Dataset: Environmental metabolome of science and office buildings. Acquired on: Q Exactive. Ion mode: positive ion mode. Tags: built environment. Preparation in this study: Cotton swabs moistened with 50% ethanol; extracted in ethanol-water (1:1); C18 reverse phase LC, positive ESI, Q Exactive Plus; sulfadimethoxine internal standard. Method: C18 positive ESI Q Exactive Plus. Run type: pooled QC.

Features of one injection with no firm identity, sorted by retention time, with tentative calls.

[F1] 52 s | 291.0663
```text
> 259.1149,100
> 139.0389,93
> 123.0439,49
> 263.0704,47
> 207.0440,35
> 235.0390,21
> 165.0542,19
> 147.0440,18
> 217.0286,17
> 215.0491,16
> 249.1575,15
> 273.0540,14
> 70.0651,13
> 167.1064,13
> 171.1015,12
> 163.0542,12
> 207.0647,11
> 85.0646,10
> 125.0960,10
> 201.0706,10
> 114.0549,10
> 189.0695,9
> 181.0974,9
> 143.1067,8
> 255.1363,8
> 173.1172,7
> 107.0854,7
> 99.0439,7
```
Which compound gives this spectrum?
Mass differences fit CO to 263.0704. Low-mass fragments fit 171.1015 C9H15O3+, 143.1067 C8H15O2+, 139.0389 C7H7O3+, 125.0960 C8H13O+, 123.0439 C7H7O2+, 114.0549 C5H8NO2+, 107.0854 C8H11+, 99.0439 C5H7O2+, 85.0646 C5H9O+, 70.0651 C4H8N+. Formula: undetermined. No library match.

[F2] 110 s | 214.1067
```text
> 181.0855,100
> 199.0956,37
> 99.0440,33 C5H7O2+
> 95.0854,19 C7H11+
> 143.0702,18 C7H11O3+ (C3H5NO lost)
> 169.9728,17
> 97.0648,16 C6H9O+
> 153.0908,16 C9H13O2+ (CH3NO2 lost)
> 151.9375,14
> 95.0491,13 C6H7O+
> 139.0753,13 C8H11O2+ (C2H5NO2 lost)
> 135.0805,12 C9H11O+ (CH5NO3 lost)
> 111.0804,12 C7H11O+
> 125.0960,11 C8H13O+ (C2H3NO3 lost)
> 69.0699,11 C5H9+
> 163.0748,11
> 155.0701,11 C8H11O3+ (C2H5NO lost)
> 81.0699,10 C6H9+
> 152.0164,10
> 107.0853,10 C8H11+
> 72.0807,9 C4H10N+
> 125.0596,8 C7H9O2+ (C3H7NO2 lost)
> 127.1118,8 C8H15O+ (C2HNO3 lost)
> 93.0698,7 C7H9+
> 71.0492,7 C4H7O+
> 155.1065,7 C9H15O2+ (CHNO2 lost)
> 134.0059,7
> 161.0806,6 C7H13O4+ (C3H3N lost)
```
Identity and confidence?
Best ion formula, uncertain: C10H16NO4+. Confidence 0.63.

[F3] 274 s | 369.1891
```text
> 95.0855,100 C7H11+
> 81.0699,88 C6H9+
> 83.0855,56 C6H11+
> 125.0960,46 C8H13O+
> 175.0965,36 C8H15O4+
> 111.0804,34 C7H11O+
> 189.1119,33 C9H17O4+
> 97.1012,32 C7H13+
> 67.0543,22 C5H7+
> 55.0545,20 C4H7+
> 213.1116,20 C11H17O4+
> 107.0855,20 C8H11+
> 109.1012,18 C8H13+
> 227.1274,17 C12H19O4+
> 167.0700,17 C9H11O3+
> 69.0699,16 C5H9+
> 93.0698,16 C7H9+
> 99.0440,15 C5H7O2+
> 159.1015,14 C8H15O3+
> 97.0647,13 C6H9O+
> 127.0753,13 C7H11O2+
> 123.0803,13 C8H11O+
> 85.0647,12 C5H9O+
> 89.0596,12 C4H9O2+
> 99.0804,12 C6H11O+
> 155.1427,12 C10H19O+
> 79.0542,12 C6H7+
> 119.0853,12 C9H11+
```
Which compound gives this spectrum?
C17H30NaO7+; most likely C17H30O7 as [M+Na]+. No structure assigned. This scan alone may not settle the call. Confidence 0.73.

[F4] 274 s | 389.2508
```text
> 389.2504,100 C18H38NaO7+ precursor
> 125.0961,4 C8H13O+
> 155.0702,3 C8H11O3+
> 97.1012,3 C7H13+
> 107.0855,3 C8H11+
> 201.0464,2
> 95.0855,2 C7H11+
> 83.0855,2 C6H11+
> 55.0546,2 C4H7+
> 81.0699,2 C6H9+
> 189.1122,2 C9H17O4+
> 126.0995,2
> 167.1065,2 C10H15O2+
> 98.1044,1
> 67.0544,1 C5H7+
> 99.0442,1 C5H7O2+
> 111.0804,1 C7H11O+
> 190.1158,1
> 111.0440,1 C6H7O2+
> 93.0700,1 C7H9+
> 173.0809,1 C8H13O4+
> 123.0801,1 C8H11O+
> 83.0491,1 C5H7O+
> 137.0600,1 C8H9O2+
> 109.1013,1 C8H13+
> 95.0491,1 C6H7O+
> 227.1272,1
> 109.0646,1 C7H9O+
```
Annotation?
C18H38NaO7+; most likely C18H38O7 as [M+Na]+. No structure assigned. This ion alone may not settle the call. Confidence 0.86.

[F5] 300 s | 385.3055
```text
> 282.2425,100 C17H32NO2+
> 95.0855,17 C7H11+
> 240.2318,12 C15H30NO+
> 81.0698,12 C6H9+
> 112.0756,11 C6H10NO+
> 83.0855,11 C6H11+
> 283.2462,11
> 125.0960,10 C8H13O+
> 109.1011,9 C8H13+
> 67.0543,8 C5H7+
> 107.0855,8 C8H11+
> 97.1012,8 C7H13+
> 123.1167,7 C9H15+
> 93.0698,6 C7H9+
> 133.1011,6 C10H13+
> 111.0804,6 C7H11O+
> 121.1011,5 C9H13+
> 189.1119,5 C9H17O4+
> 99.0440,5 C5H7O2+
> 55.0545,5 C4H7+
> 97.0647,5 C6H9O+
> 123.0802,5 C8H11O+
> 69.0699,5 C5H9+
> 119.0855,5 C9H11+
> 71.0492,5 C4H7O+
> 111.0440,4 C6H7O2+
> 95.0492,4 C6H7O+
> 101.0597,4 C5H9O2+
```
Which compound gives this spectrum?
C21H41N2O4+; most likely C21H40N2O4 as [M+H]+. No structure assigned. Confidence 0.72.

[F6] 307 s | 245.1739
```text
> 125.0960,100 C8H13O+
> 97.1011,95 C7H13+
> 189.1120,82 C9H17O4+ (C4H8 lost)
> 245.1748,61 C13H25O4+ precursor
> 163.1479,60 C12H19+ (CH6O4 lost)
> 83.0854,50 C6H11+
> 107.0854,44 C8H11+
> 81.0698,40 C6H9+
> 181.1586,37 C12H21O+ (CH2O2 + H2O lost)
> 95.0855,29 C7H11+
> 173.1322,28 C13H17+ (H8O4 lost)
> 55.0545,25 C4H7+
> 69.0699,22 C5H9+
> 121.1010,21 C9H13+
> 67.0544,20 C5H7+
> 72.0807,19
> 109.1011,18 C8H13+
> 93.0699,17 C7H9+
> 111.0804,17 C7H11O+
> 226.1798,16
> 57.0338,16 C3H5O+
> 57.0701,16 C4H9+
> 118.0861,14
> 171.1013,14 C9H15O3+ (C4H10O lost)
> 97.0647,13 C6H9O+
> 227.1245,11
> 227.1822,11
> 71.0854,11 C5H11+
```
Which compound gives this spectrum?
Tentatively Brassylic acid, O=C(O)CCCCCCCCCCCC(=O)O or a related isomer (C13H24O4, [M+H]+). Confidence 0.59.
Chance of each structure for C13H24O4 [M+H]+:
Brassylic acid, O=C(O)CCCCCCCCCCCC(=O)O (0.49)
none of these (0.51)

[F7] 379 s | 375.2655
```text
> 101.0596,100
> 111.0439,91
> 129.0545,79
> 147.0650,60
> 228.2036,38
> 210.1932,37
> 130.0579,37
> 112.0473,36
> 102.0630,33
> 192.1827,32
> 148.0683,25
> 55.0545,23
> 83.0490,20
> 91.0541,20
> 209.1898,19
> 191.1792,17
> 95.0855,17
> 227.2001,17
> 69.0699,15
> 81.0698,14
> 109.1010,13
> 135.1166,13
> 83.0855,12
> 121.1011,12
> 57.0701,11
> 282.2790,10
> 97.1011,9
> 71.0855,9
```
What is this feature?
Low-mass fragments fit 147.0650 C6H11O4+, 135.1166 C10H15+, 129.0545 C6H9O3+, 121.1011 C9H13+, 111.0439 C6H7O2+, 109.1010 C8H13+, 101.0596 C5H9O2+, 97.1011 C7H13+, 95.0855 C7H11+, 91.0541 C7H7+, 83.0855 C6H11+, 83.0490 C5H7O+, 81.0698 C6H9+, 71.0855 C5H11+, 69.0699 C5H9+, 57.0701 C4H9+, 55.0545 C4H7+. Formula candidates: C20H40O4P+ 0.17. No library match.

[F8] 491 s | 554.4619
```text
> 89.0596,100
> 71.0855,61 C5H11+
> 57.0701,52 C4H9+
> 133.0858,35
> 85.1011,34 C6H13+
> 59.0494,21 C3H7O+
> 177.1120,17
> 257.2472,16 C16H33O2+
> 117.0909,12 C6H13O2+
> 73.0284,12 C3H5O2+
> 73.0648,10 C4H9O+
> 87.0440,10 C4H7O2+
> 130.0861,8
> 131.1066,8 C7H15O2+
> 97.1011,7 C7H13+
> 537.4362,7 C29H61O8+ (NH3 lost)
> 327.2008,5 C14H31O8+
> 69.0699,5 C5H9+
> 229.2159,5 C14H29O2+
> 83.0855,5 C6H11+
> 99.1167,5 C7H15+
```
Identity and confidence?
Tentatively CCCCCCCCCCCCCCCOCCOCCOCCOCCOCCOCCOCCO or a related isomer (C29H60O8, [M+NH4]+). Confidence 0.63.
Chance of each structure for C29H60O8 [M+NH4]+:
CCCCCCCCCCCCCCCOCCOCCOCCOCCOCCOCCOCCO (0.63)
none of these (0.37)

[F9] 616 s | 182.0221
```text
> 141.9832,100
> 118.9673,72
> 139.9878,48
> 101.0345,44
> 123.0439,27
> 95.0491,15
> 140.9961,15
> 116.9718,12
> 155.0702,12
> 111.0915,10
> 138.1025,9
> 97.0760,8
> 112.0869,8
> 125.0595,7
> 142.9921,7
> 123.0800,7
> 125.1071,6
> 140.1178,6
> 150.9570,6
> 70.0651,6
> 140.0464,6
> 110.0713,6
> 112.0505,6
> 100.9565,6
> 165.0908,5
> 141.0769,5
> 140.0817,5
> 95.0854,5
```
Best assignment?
Low-mass fragments fit 101.0345 C3H5N2O2+, 70.0651 C4H8N+. Formula: undetermined. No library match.
